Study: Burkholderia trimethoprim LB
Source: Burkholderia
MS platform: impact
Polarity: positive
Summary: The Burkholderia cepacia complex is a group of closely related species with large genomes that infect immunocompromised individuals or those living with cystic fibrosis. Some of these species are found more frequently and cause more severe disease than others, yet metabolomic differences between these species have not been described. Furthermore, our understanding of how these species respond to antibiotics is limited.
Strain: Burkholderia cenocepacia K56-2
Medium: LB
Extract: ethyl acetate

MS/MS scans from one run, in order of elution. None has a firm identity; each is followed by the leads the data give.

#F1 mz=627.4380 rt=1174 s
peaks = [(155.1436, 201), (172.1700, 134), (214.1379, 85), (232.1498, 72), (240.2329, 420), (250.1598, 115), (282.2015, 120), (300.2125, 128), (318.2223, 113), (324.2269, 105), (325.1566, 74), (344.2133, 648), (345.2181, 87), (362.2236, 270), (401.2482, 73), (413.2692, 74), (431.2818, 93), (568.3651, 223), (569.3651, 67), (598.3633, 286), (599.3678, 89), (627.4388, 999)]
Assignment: Neutral losses: C3H9N to 568.3651. Low-mass fragments fit 172.1700 C10H22NO+.

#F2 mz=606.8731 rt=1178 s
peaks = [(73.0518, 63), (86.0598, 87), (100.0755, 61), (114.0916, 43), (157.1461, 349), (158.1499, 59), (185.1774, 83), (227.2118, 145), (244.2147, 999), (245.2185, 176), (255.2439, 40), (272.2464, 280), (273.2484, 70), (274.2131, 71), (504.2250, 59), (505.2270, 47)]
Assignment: Low-mass fragments fit 100.0755 C5H10NO+, 86.0598 C4H8NO+.

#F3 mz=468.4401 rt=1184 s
peaks = [(86.0963, 141, "C5H12N+"), (104.1076, 72, "C5H14NO+"), (127.1126, 244, "C8H15O+"), (144.1379, 179, "C8H18NO+"), (156.1392, 54, "C9H18NO+"), (212.2010, 999, "C13H26NO+"), (213.2043, 127), (230.2124, 439), (468.4424, 53, "C29H58NO3+ (precursor)")]
Assignment: [M+H]+ of C29H57NO3; a weak lead is 2-(hexadecanoylamino)ethyl undecanoate, CCCCCCCCCCCCCCCC(=O)NCCOC(=O)CCCCCCCCCC or something close to it. Class: Fatty Acyls. Confidence 0.51.
